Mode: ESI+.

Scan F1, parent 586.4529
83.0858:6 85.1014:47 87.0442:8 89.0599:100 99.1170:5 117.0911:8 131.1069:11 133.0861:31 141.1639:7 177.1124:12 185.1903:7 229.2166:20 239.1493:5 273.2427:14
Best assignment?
[M+NH4]+ of C29H60O10; a weak lead is CCCCCCCCCCCOCCOCCOCCOCCOCCOCCOCCOCCOCCO or something close to it. Likely class: Organooxygen compounds. It comes off at 10.6 min.
Peaks: m/z 83.0858 C6H11+; m/z 85.1014 C6H13+; m/z 87.0442 C4H7O2+; m/z 89.0599 C4H9O2+; m/z 99.1170 C7H15+; m/z 117.0911 C6H13O2+; m/z 131.1069 C7H15O2+; m/z 133.0861 C6H13O3+; m/z 141.1639 C10H21+; m/z 177.1124 C8H17O4+; m/z 185.1903 C12H25O+; m/z 229.2166 C14H29O2+; m/z 239.1493 C10H23O6+; m/z 273.2427 C16H33O3+

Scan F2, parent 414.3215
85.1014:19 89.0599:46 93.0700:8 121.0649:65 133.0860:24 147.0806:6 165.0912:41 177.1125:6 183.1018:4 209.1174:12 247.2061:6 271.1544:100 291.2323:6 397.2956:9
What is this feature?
C23H44NO5+; most likely C23H40O5 as [M+NH4]+. No structure assigned. It comes off at 10.8 min.
Ranked candidates for C23H40O5 [M+NH4]+: CCCCCCC(C)(C)c1ccc(OCCOCCOCCOCCO)cc1, p=0.30; something else, p=0.70
Peaks: m/z 85.1014 C6H13+; m/z 93.0700 C7H9+; m/z 121.0649 C8H9O+; m/z 147.0806 C10H11O+; m/z 165.0912 C10H13O2+; m/z 183.1018 C10H15O3+; m/z 209.1174 C12H17O3+; m/z 271.1544 C14H23O5+; m/z 397.2956 C23H41O5+ (loss of NH3)

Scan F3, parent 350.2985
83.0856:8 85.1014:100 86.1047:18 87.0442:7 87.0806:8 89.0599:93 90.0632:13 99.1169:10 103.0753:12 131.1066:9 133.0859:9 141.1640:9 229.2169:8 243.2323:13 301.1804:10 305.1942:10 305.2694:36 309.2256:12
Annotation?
C19H41O5+; most likely C19H40O5 as [M+H]+. No structure assigned. Likely class: Organooxygen compounds. The selected precursor is its M+1 isotope peak. It comes off at 10.8 min.

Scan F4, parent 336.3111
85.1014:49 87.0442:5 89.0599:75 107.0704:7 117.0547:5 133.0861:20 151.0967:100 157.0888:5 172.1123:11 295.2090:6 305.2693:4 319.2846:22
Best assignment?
Likely Triethylene Glycol Monododecyl Ether, CCCCCCCCCCCCOCCOCCOCCO or a close isomer (C18H38O4, [M+NH4]+). Likely class: Organooxygen compounds. It comes off at 10.7 min.
Ranked candidates for C18H38O4 [M+NH4]+: Triethylene Glycol Monododecyl Ether, CCCCCCCCCCCCOCCOCCOCCO, p=0.71; 2-[2-[2-(10-methylundecoxy)ethoxy]ethoxy]ethanol, CC(C)CCCCCCCCCOCCOCCOCCO, p=0.06; 2-[2-[2-(3-methylundecoxy)ethoxy]ethoxy]ethanol, CCCCCCCCC(C)CCOCCOCCOCCO, p=0.05; 2-[2-[2-(9-methylundecoxy)ethoxy]ethoxy]ethanol, CCC(C)CCCCCCCCOCCOCCOCCO, p=0.04; 2-[2-[2-(5-methylundecoxy)ethoxy]ethoxy]ethanol, CCCCCCC(C)CCCCOCCOCCOCCO, p=0.03; something else, p=0.11
Peaks: m/z 85.1014 C6H13+; m/z 87.0442 C4H7O2+; m/z 107.0704 C4H11O3+; m/z 117.0547 C5H9O3+; m/z 151.0967 C6H15O4+; m/z 305.2693 C17H37O4+ (loss of CH5N); m/z 319.2846 C18H39O4+ (loss of NH3)

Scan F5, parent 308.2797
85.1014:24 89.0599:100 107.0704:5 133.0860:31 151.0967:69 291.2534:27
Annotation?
[M+NH4]+ of C16H34O4; a weak lead is 2-[2-(2-decoxyethoxy)ethoxy]ethanol, CCCCCCCCCCOCCOCCOCCO or something close to it. Likely class: Organooxygen compounds. It comes off at 10.6 min.
Ranked candidates for C16H34O4 [M+NH4]+: 2-[2-(2-decoxyethoxy)ethoxy]ethanol, CCCCCCCCCCOCCOCCOCCO, p=0.56; 2-[2-[2-(8-methylnonoxy)ethoxy]ethoxy]ethanol, CC(C)CCCCCCCOCCOCCOCCO, p=0.11; something else, p=0.33
Peaks: m/z 85.1014 C6H13+; m/z 107.0704 C4H11O3+; m/z 151.0967 C6H15O4+; m/z 291.2534 C16H35O4+ (loss of NH3)

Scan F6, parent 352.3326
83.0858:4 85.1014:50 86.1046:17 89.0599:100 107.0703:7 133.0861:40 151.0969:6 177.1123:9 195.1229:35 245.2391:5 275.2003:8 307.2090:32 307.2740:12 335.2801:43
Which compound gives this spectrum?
Mass differences fit C2H7N to 307.2740. Low-mass fragments fit 151.0969 C6H15O4+, 133.0861 C6H13O3+, 107.0703 C4H11O3+, 89.0599 C4H9O2+, 85.1014 C6H13+. Often a marker: 133.0861 (polyethylene glycol unit), 89.0599 (polyethylene glycol unit); isomers are possible. It comes off at 10.7 min.

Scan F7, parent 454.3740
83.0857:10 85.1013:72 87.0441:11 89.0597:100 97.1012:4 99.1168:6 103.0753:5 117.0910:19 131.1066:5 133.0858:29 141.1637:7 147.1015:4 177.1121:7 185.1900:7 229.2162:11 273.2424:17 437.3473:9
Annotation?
[M+NH4]+ of C23H48O7; a weak lead is CCCCCCCCCCCOCCOCCOCCOCCOCCOCCO or something close to it. Likely class: Organooxygen compounds. It comes off at 10.6 min.
Peaks: m/z 83.0857 C6H11+; m/z 85.1013 C6H13+; m/z 87.0441 C4H7O2+; m/z 89.0597 C4H9O2+; m/z 97.1012 C7H13+; m/z 99.1168 C7H15+; m/z 103.0753 C5H11O2+; m/z 117.0910 C6H13O2+; m/z 131.1066 C7H15O2+; m/z 133.0858 C6H13O3+; m/z 141.1637 C10H21+; m/z 147.1015 C7H15O3+; m/z 177.1121 C8H17O4+; m/z 185.1900 C12H25O+; m/z 229.2162 C14H29O2+; m/z 437.3473 C23H49O7+ (loss of NH3)

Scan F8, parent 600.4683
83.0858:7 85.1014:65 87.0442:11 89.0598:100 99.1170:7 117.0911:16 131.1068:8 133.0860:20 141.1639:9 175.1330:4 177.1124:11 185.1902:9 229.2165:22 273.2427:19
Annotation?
Likely Polidocanol, CCCCCCCCCCCCOCCOCCOCCOCCOCCOCCOCCOCCOCCO or a close isomer (C30H62O10, [M+NH4]+). Likely class: Organooxygen compounds. It comes off at 10.8 min.
Peaks: m/z 83.0858 C6H11+; m/z 85.1014 C6H13+; m/z 87.0442 C4H7O2+; m/z 89.0598 C4H9O2+; m/z 99.1170 C7H15+; m/z 117.0911 C6H13O2+; m/z 131.1068 C7H15O2+; m/z 133.0860 C6H13O3+; m/z 141.1639 C10H21+; m/z 175.1330 C9H19O3+; m/z 177.1124 C8H17O4+; m/z 185.1902 C12H25O+; m/z 229.2165 C14H29O2+; m/z 273.2427 C16H33O3+

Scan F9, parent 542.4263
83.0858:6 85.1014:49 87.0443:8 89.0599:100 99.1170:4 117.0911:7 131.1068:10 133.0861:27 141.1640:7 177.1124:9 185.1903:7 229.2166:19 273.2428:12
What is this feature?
[M+NH4]+ of C27H56O9; a weak lead is CCCCCCCCCCCOCCOCCOCCOCCOCCOCCOCCOCCO or something close to it. Likely class: Organooxygen compounds. It comes off at 10.6 min.
Peaks: m/z 83.0858 C6H11+; m/z 85.1014 C6H13+; m/z 87.0443 C4H7O2+; m/z 89.0599 C4H9O2+; m/z 99.1170 C7H15+; m/z 117.0911 C6H13O2+; m/z 131.1068 C7H15O2+; m/z 133.0861 C6H13O3+; m/z 141.1640 C10H21+; m/z 177.1124 C8H17O4+; m/z 185.1903 C12H25O+; m/z 229.2166 C14H29O2+; m/z 273.2428 C16H33O3+

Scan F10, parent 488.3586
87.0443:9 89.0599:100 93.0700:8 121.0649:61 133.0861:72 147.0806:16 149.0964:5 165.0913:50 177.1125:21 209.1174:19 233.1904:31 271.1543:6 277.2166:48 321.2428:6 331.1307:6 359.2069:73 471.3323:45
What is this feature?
[M+NH4]+ of C26H46O7, probably CC(C)(C)CC(C)(C)c1ccc(OCCOCCOCCOCCOCCOCCO)cc1. Likely class: Benzene and substituted derivatives. It comes off at 10.6 min.
Ranked candidates for C26H46O7 [M+NH4]+: CC(C)(C)CC(C)(C)c1ccc(OCCOCCOCCOCCOCCOCCO)cc1, p=0.78; something else, p=0.22
Peaks: m/z 87.0443 C4H7O2+; m/z 93.0700 C7H9+; m/z 121.0649 C8H9O+; m/z 147.0806 C10H11O+; m/z 149.0964 C10H13O+; m/z 165.0913 C10H13O2+; m/z 209.1174 C12H17O3+; m/z 233.1904 C16H25O+ (*CCOc1ccc(C(C)(C)CC(C)(C)C)cc1); m/z 271.1543 C14H23O5+; m/z 359.2069 C18H31O7+ (*c1ccc(OCCOCCOCCOCCOCCOCCO)cc1); m/z 471.3323 C26H47O7+ (loss of NH3)

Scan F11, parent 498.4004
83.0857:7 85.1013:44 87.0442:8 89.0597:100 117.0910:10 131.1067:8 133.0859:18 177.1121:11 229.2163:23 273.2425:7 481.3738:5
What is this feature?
[M+NH4]+ of C25H52O8; a weak lead is CCCCCCCCCCCOCCOCCOCCOCCOCCOCCOCCO or something close to it. Likely class: Organooxygen compounds. It comes off at 10.6 min.
Peaks: m/z 83.0857 C6H11+; m/z 85.1013 C6H13+; m/z 87.0442 C4H7O2+; m/z 89.0597 C4H9O2+; m/z 117.0910 C6H13O2+; m/z 131.1067 C7H15O2+; m/z 133.0859 C6H13O3+; m/z 177.1121 C8H17O4+; m/z 229.2163 C14H29O2+; m/z 273.2425 C16H33O3+; m/z 481.3738 C25H53O8+ (loss of NH3)

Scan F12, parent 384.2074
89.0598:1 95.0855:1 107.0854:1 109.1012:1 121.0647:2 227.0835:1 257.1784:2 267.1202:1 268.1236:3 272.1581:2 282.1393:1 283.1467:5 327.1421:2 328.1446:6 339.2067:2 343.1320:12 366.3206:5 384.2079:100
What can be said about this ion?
Ion formula probably C18H32NaO7+. The selected precursor is its M+1 isotope peak. It comes off at 10.6 min.

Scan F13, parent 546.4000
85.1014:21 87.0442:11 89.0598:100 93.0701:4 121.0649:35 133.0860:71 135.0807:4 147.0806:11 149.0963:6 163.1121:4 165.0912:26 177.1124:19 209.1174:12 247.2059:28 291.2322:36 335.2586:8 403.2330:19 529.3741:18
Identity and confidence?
[M+NH4]+ of C29H52O8; a weak lead is CCCCCCCCCc1ccc(OCCOCCOCCOCCOCCOCCOCCO)cc1 or something close to it. Likely class: Benzene and substituted derivatives. It comes off at 10.8 min.
Ranked candidates for C29H52O8 [M+NH4]+: CCCCCCCCCc1ccc(OCCOCCOCCOCCOCCOCCOCCO)cc1, p=0.22; CCCCCCC(C)(C)c1ccc(OCCOCCOCCOCCOCCOCCOCCO)cc1, p=0.18; something else, p=0.60
Peaks: m/z 85.1014 C6H13+; m/z 87.0442 C4H7O2+; m/z 93.0701 C7H9+; m/z 121.0649 C8H9O+; m/z 135.0807 C9H11O+; m/z 147.0806 C10H11O+; m/z 149.0963 C10H13O+; m/z 163.1121 C11H15O+; m/z 165.0912 C10H13O2+; m/z 209.1174 C12H17O3+; m/z 247.2059 C17H27O+; m/z 291.2322 C19H31O2+; m/z 403.2330 C20H35O8+; m/z 529.3741 C29H53O8+ (loss of NH3)

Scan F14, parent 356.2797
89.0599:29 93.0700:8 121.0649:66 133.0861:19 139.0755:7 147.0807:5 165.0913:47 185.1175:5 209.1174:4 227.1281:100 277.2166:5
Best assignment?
[M+NH4]+ of C20H34O4; best candidate, uncertain: CC(C)(C)CC(C)(C)c1ccc(OCCOCCOCCO)cc1. It comes off at 10.6 min.
Ranked candidates for C20H34O4 [M+NH4]+: CC(C)(C)CC(C)(C)c1ccc(OCCOCCOCCO)cc1, p=0.63; CCCCCC(C)(C)c1ccc(OCCOCCOCCO)cc1, p=0.06; something else, p=0.31
Peaks: m/z 93.0700 C7H9+; m/z 121.0649 C8H9O+; m/z 139.0755 C8H11O2+; m/z 147.0807 C10H11O+; m/z 165.0913 C10H13O2+; m/z 185.1175 C10H17O3+; m/z 227.1281 C12H19O4+; m/z 277.2166 C18H29O2+ (loss of C2H9NO2)

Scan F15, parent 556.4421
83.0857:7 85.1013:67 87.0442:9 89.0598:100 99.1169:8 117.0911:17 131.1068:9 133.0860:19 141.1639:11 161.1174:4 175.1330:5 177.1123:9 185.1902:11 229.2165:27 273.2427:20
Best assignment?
[M+NH4]+ of C28H58O9; a weak lead is Octaethylene glycol monododecyl ether, CCCCCCCCCCCCOCCOCCOCCOCCOCCOCCOCCOCCO or something close to it. Likely class: Organooxygen compounds. It comes off at 10.8 min.
Peaks: m/z 83.0857 C6H11+; m/z 85.1013 C6H13+; m/z 87.0442 C4H7O2+; m/z 89.0598 C4H9O2+; m/z 99.1169 C7H15+; m/z 117.0911 C6H13O2+; m/z 131.1068 C7H15O2+; m/z 133.0860 C6H13O3+; m/z 141.1639 C10H21+; m/z 161.1174 C8H17O3+; m/z 175.1330 C9H19O3+; m/z 177.1123 C8H17O4+; m/z 185.1902 C12H25O+; m/z 229.2165 C14H29O2+; m/z 273.2427 C16H33O3+

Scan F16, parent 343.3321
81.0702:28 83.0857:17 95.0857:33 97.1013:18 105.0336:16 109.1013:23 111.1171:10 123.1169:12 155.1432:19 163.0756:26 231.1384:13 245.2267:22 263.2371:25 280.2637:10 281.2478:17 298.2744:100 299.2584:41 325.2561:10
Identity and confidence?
Mass differences fit C2H7N to 298.2744. Low-mass fragments fit 155.1432 C10H19O+, 123.1169 C9H15+, 111.1171 C8H15+, 109.1013 C8H13+, 97.1013 C7H13+, 95.0857 C7H11+, 83.0857 C6H11+, 81.0702 C6H9+. It comes off at 10.6 min.

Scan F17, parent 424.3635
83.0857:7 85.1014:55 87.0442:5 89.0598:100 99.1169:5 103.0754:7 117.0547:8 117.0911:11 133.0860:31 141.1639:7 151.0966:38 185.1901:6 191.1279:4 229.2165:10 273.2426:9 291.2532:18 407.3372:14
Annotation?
Likely Laureth-5, CCCCCCCCCCCCOCCOCCOCCOCCOCCO or a close isomer (C22H46O6, [M+NH4]+). Likely class: Organooxygen compounds. It comes off at 10.8 min.
Peaks: m/z 83.0857 C6H11+; m/z 85.1014 C6H13+; m/z 87.0442 C4H7O2+; m/z 99.1169 C7H15+; m/z 103.0754 C5H11O2+; m/z 117.0547 C5H9O3+; m/z 117.0911 C6H13O2+; m/z 141.1639 C10H21+; m/z 151.0966 C6H15O4+; m/z 185.1901 C12H25O+; m/z 191.1279 C9H19O4+; m/z 229.2165 C14H29O2+; m/z 291.2532 C16H35O4+; m/z 407.3372 C22H47O6+ (loss of NH3)

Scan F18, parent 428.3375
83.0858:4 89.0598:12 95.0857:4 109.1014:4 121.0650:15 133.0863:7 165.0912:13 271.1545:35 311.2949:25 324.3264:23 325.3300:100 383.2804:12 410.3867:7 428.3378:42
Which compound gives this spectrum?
Ion formula probably C24H46NO5+. It comes off at 10.6 min.
Peaks: m/z 83.0858 C6H11+; m/z 95.0857 C7H11+; m/z 109.1014 C8H13+; m/z 121.0650 C8H9O+; m/z 165.0912 C10H13O2+; m/z 271.1545 C14H23O5+; m/z 311.2949 C20H39O2+; m/z 324.3264 C21H42NO+; m/z 383.2804 C22H39O5+ (loss of C2H7N); m/z 428.3378 C24H46NO5+ precursor

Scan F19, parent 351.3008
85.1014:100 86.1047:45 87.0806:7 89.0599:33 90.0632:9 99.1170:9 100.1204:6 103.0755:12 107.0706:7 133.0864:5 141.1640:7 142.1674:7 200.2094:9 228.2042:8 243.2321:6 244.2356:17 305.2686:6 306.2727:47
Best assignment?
Low-mass fragments fit 141.1640 C10H21+, 107.0706 C4H11O3+, 103.0755 C5H11O2+, 99.1170 C7H15+, 89.0599 C4H9O2+, 87.0806 C5H11O+, 85.1014 C6H13+. Often a marker: 89.0599 (polyethylene glycol unit); isomers are possible. It comes off at 10.7 min.

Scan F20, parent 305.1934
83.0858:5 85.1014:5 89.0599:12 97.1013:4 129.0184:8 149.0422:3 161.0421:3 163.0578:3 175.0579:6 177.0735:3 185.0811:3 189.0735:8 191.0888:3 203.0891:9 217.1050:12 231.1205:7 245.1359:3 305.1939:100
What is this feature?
Ion formula probably C19H29OS+. A better scan would help confirm this. It comes off at 10.6 min.
Peaks: m/z 83.0858 C6H11+; m/z 85.1014 C6H13+; m/z 97.1013 C7H13+; m/z 149.0422 C9H9S+; m/z 161.0421 C10H9S+; m/z 163.0578 C10H11S+; m/z 175.0579 C11H11S+; m/z 177.0735 C11H13S+; m/z 189.0735 C12H13S+; m/z 191.0888 C12H15S+; m/z 203.0891 C13H15S+; m/z 217.1050 C14H17S+ (loss of C5H12O); m/z 231.1205 C15H19S+ (loss of C4H10O); m/z 245.1359 C16H21S+ (loss of C3H8O); m/z 305.1939 C19H29OS+ precursor

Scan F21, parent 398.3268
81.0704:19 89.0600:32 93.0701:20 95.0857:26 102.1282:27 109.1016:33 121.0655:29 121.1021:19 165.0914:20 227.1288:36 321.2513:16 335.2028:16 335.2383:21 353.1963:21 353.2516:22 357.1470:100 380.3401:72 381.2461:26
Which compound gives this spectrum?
Ion formula probably C23H44NO4+. It comes off at 10.8 min.
Peaks: m/z 81.0704 C6H9+; m/z 93.0701 C7H9+; m/z 95.0857 C7H11+; m/z 102.1282 C6H16N+; m/z 109.1016 C8H13+; m/z 121.0655 C8H9O+; m/z 121.1021 C9H13+; m/z 165.0914 C10H13O2+; m/z 227.1288 C12H19O4+

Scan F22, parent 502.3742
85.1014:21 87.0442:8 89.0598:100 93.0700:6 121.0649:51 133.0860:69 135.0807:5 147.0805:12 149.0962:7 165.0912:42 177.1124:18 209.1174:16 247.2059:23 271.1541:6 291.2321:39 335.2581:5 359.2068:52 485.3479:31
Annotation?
[M+NH4]+ of C27H48O7; a weak lead is CCCCCCCCCc1ccc(OCCOCCOCCOCCOCCOCCO)cc1 or something close to it. Likely class: Benzene and substituted derivatives. It comes off at 10.8 min.
Ranked candidates for C27H48O7 [M+NH4]+: CCCCCCC(C)(C)c1ccc(OCCOCCOCCOCCOCCOCCO)cc1, p=0.21; CCCCCCCCCc1ccc(OCCOCCOCCOCCOCCOCCO)cc1, p=0.14; something else, p=0.65
Peaks: m/z 85.1014 C6H13+; m/z 87.0442 C4H7O2+; m/z 93.0700 C7H9+; m/z 121.0649 C8H9O+; m/z 135.0807 C9H11O+; m/z 147.0805 C10H11O+; m/z 149.0962 C10H13O+; m/z 165.0912 C10H13O2+; m/z 209.1174 C12H17O3+; m/z 247.2059 C17H27O+; m/z 271.1541 C14H23O5+; m/z 359.2068 C18H31O7+; m/z 485.3479 C27H49O7+ (loss of NH3)

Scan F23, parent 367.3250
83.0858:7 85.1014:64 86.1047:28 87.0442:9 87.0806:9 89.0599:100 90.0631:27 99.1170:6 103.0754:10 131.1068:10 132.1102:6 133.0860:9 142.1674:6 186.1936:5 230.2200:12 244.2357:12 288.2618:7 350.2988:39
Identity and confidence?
Ion formula probably C19H44NO5+. The selected precursor is its M+1 isotope peak. It comes off at 10.7 min.

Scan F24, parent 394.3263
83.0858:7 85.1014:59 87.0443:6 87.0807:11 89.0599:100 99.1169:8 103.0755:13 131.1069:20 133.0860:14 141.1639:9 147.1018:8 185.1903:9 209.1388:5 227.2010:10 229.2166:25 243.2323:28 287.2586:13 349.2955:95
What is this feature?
Low-mass fragments fit 147.1018 C7H15O3+, 141.1639 C10H21+, 133.0860 C6H13O3+, 131.1069 C7H15O2+, 103.0755 C5H11O2+, 99.1169 C7H15+, 89.0599 C4H9O2+, 87.0807 C5H11O+, 87.0443 C4H7O2+, 85.1014 C6H13+, 83.0858 C6H11+. Often a marker: 89.0599 (polyethylene glycol unit); isomers are possible. It comes off at 10.7 min.

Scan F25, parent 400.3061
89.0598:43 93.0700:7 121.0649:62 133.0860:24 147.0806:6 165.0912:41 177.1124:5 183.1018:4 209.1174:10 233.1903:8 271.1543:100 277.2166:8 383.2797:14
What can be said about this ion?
[M+NH4]+ of C22H38O5, probably Triton X-45(n=4), CC(C)(C)CC(C)(C)c1ccc(OCCOCCOCCOCCO)cc1. Likely class: Benzene and substituted derivatives. It comes off at 10.6 min.
Ranked candidates for C22H38O5 [M+NH4]+: Triton X-45(n=4), CC(C)(C)CC(C)(C)c1ccc(OCCOCCOCCOCCO)cc1, p=0.79; something else, p=0.21
Peaks: m/z 93.0700 C7H9+; m/z 121.0649 C8H9O+; m/z 147.0806 C10H11O+; m/z 165.0912 C10H13O2+; m/z 183.1018 C10H15O3+; m/z 209.1174 C12H17O3+; m/z 271.1543 C14H23O5+ (*c1ccc(OCCOCCOCCOCCO)cc1); m/z 383.2797 C22H39O5+ (loss of NH3)

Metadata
Source given for the study: environmental samples
Acquired on: Q Exactive
Study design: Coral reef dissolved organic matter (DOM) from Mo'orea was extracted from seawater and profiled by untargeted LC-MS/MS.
Setting: coral reef, Mo'orea
Material: seawater DOM (PPL extract)
Method: Q Exactive LC-MS/MS, PPL extract
Study: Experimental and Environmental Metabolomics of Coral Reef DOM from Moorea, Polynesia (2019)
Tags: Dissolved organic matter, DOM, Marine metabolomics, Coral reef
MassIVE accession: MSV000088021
